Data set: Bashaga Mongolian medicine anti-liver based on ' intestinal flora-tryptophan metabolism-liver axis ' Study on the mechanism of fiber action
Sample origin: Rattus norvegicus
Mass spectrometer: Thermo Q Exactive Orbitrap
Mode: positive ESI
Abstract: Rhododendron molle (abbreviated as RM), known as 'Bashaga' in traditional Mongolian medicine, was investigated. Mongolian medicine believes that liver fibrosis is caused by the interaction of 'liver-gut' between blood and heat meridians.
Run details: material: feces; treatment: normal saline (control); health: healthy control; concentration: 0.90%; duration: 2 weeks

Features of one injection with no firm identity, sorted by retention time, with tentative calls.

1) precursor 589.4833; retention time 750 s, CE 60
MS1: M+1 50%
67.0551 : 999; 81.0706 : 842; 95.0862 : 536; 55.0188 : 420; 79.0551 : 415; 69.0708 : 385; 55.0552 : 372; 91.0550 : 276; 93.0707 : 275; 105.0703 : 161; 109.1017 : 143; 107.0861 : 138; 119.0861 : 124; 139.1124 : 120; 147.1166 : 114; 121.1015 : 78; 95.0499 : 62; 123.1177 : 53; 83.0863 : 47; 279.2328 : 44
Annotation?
Tentative composition C37H65O5+.
Candidates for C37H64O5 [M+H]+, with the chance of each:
- CCCCCCCCCCC1OC1CCC1OC1CCC1OC1CCCCCCCCCCCCC1=CC(C)OC1=O 11%
- other 89%
Annotated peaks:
- 55.0188: C3H3O+
- 55.0552: C4H7+
- 67.0551: C5H7+
- 69.0708: C5H9+
- 79.0551: C6H7+
- 81.0706: C6H9+
- 83.0863: C6H11+
- 91.0550: C7H7+
- 93.0707: C7H9+
- 95.0499: C6H7O+
- 95.0862: C7H11+
- 105.0703: C8H9+
- 107.0861: C8H11+
- 109.1017: C8H13+
- 119.0861: C9H11+
- 121.1015: C9H13+
- 123.1177: C9H15+
- 139.1124: C9H15O+
- 279.2328: C18H31O2+

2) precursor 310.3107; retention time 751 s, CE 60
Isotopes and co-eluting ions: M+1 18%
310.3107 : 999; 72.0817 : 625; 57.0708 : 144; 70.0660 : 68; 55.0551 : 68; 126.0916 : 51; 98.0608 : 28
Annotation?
Likely 1-Hexadecanoylpyrrolidine, CCCCCCCCCCCCCCCC(=O)N1CCCC1 or a close isomer (C20H39NO, [M+H]+). Class: Pyrrolidines.
Candidates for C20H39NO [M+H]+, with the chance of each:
- 1-Hexadecanoylpyrrolidine, CCCCCCCCCCCCCCCC(=O)N1CCCC1 73%
- other 27%
Annotated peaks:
- 55.0551: C4H7+
- 57.0708: C4H9+
- 70.0660: C4H8N+
- 72.0817: C4H10N+
- 98.0608: C5H8NO+
- 126.0916: C7H12NO+
- 310.3107: precursor

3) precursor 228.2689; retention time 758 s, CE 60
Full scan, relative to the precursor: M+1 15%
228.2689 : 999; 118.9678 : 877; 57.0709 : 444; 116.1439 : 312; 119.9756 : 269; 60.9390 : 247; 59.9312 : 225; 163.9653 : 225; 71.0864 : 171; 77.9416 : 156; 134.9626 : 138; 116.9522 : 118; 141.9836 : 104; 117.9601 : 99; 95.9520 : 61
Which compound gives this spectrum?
Tentative composition C15H34N+. Much of the strong signal is not assigned to this ion.

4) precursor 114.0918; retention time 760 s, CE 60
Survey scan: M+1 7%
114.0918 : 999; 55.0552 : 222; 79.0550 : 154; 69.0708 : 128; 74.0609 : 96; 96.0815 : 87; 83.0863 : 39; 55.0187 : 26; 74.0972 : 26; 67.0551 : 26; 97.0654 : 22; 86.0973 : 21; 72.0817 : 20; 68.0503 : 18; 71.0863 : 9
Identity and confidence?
[M+H]+ of C6H11NO, probably Caprolactam, OC1=NCCCCC1.
Candidates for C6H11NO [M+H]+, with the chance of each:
- Caprolactam, OC1=NCCCCC1 70%
- Cyclohexanone oxime, ON=C1CCCCC1 7%
- other 23%
Annotated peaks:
- 55.0187: C3H3O+ (loss of C3H9N)
- 55.0552: C4H7+ (loss of C2H5NO)
- 67.0551: C5H7+ (loss of CH5NO)
- 68.0503: C4H6N+ (loss of C2H6O)
- 69.0708: C5H9+ (loss of CH3NO)
- 71.0863: C5H11+ (loss of HNCO)
- 72.0817: C4H10N+ (loss of C2H2O)
- 74.0609: C3H8NO+ (loss of C3H4)
- 79.0550: C6H7+ (loss of H2O + NH3)
- 86.0973: C5H12N+ (loss of CO)
- 96.0815: C6H10N+ (loss of H2O)
- 97.0654: C6H9O+ (loss of NH3)
- 114.0918: precursor

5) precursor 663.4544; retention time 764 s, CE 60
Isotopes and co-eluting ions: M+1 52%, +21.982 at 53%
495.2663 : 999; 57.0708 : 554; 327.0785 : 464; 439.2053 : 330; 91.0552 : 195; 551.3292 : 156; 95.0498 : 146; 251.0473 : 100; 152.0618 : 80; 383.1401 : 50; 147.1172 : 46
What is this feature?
Small ions: 95.0498 C6H7O+, 91.0552 C7H7+. No formula scored well. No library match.

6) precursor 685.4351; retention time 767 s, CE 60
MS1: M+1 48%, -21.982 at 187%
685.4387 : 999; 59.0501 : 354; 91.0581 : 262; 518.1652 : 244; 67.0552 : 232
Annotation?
Ion C42H63NaO4P+, likely [M+Na]+ of C42H63O4P; structure open. Class: Organic phosphoric acids and derivatives. This ion alone may not settle the call.
Annotated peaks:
- 59.0501: C3H7O+
- 67.0552: C5H7+
- 685.4387: precursor

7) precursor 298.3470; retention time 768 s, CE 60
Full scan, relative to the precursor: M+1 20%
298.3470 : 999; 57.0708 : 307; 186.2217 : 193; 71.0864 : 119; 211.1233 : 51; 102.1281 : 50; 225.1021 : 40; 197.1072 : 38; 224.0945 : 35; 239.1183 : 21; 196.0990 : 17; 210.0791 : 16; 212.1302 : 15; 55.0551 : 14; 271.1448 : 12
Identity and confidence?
Tentative composition C20H44N+. The call may need more than this one scan.
Annotated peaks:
- 55.0551: C4H7+
- 57.0708: C4H9+
- 71.0864: C5H11+
- 102.1281: C6H16N+
- 186.2217: C12H28N+
- 298.3470: precursor

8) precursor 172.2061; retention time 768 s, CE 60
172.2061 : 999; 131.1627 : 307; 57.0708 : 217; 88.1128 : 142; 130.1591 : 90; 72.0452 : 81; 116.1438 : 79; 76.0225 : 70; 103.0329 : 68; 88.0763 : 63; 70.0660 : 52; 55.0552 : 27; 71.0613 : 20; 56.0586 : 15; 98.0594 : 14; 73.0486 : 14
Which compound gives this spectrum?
Ion C11H26N+, likely [M+H]+ of C11H25N; structure open.
